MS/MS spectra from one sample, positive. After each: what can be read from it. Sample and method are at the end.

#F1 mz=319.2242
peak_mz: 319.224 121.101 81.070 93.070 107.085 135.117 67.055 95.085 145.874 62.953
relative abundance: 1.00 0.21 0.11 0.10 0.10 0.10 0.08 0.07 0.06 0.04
Best ion formula, uncertain: C18H32NaO3+. Another ion of the same compound would help confirm this. RT = 7.6 min

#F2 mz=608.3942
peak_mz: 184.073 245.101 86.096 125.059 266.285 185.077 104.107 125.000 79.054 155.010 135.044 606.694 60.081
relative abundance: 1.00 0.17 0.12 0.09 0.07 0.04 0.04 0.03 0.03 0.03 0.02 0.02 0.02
Fragments with one fitting formula: 125.059 C7H9O2+, 86.096 C5H12N+. RT = 6.5 min

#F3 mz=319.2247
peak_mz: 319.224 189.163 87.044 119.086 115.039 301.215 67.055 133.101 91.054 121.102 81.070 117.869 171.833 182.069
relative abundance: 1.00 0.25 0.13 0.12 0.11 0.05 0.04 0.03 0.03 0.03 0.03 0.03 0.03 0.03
Mass differences fit H2O to 301.215. Fragments with one fitting formula: 121.102 C9H13+, 119.086 C9H11+, 115.039 C5H7O3+, 91.054 C7H7+, 87.044 C4H7O2+, 81.070 C6H9+, 67.055 C5H7+. Ranked ion formulas (unconfirmed): C18H32NaO3+ (score 0.11, explains 85%). RT = 6.9 min

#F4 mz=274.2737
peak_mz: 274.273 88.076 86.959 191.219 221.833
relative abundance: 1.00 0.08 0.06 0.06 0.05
Ion formula C16H36NO2+; adduct and structure open. RT = 7.5 min

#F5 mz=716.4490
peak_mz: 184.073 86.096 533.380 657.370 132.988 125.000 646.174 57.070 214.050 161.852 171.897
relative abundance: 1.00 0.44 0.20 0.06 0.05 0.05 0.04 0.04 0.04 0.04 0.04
Fragments with one fitting formula: 86.096 C5H12N+. Ranked ion formulas (unconfirmed): C42H63NNaO7+ (score 0.12, explains 72%). RT = 6.9 min

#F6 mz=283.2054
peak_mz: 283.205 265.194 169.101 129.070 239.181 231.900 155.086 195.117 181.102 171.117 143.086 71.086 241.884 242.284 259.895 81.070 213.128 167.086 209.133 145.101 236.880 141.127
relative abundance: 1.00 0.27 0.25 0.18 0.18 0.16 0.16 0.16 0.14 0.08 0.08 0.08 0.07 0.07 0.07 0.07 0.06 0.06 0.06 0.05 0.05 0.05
Main product ions: 195.117 C15H15+, 181.102 C14H13+, 171.117 C13H15+, 169.101 C13H13+, 155.086 C12H11+, 129.070 C10H9+. Ion formula C20H27O+; adduct and structure open. RT = 6.6 min

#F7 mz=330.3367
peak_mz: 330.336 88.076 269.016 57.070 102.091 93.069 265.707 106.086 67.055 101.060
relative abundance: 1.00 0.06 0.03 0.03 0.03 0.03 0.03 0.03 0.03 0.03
Best ion formula, uncertain: C20H44NO2+. RT = 6.3 min.
Candidates, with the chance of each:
  eicosanoate, CCCCCCCCCCCCCCCCCCCC(=O)O as [M+NH4]+: 0.30
  2-[hexadecyl(2-hydroxyethyl)amino]ethanol, CCCCCCCCCCCCCCCCN(CCO)CCO as [M+H]+: 0.05
  none of these: 0.65

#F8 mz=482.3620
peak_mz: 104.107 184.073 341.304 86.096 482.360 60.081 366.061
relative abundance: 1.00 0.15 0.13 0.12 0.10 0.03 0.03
Fragments: 184.073 C5H15NO4P+, 104.107 C5H14NO+. Probably LPC O-16:0, C24H52NO6P, as [M+H]+. RT = 6.9 min

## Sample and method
Sample origin: Mus musculus
Instrument: Q Exactive
Preparation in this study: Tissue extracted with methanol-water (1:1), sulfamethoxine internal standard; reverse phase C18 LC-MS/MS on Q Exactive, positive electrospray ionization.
Run details: extract: methanol-water (1:1); method: C18 reverse phase, positive ESI, Q Exactive; sex: female; material: kidney
Project: ABX 3D Mouse Plates 17-21
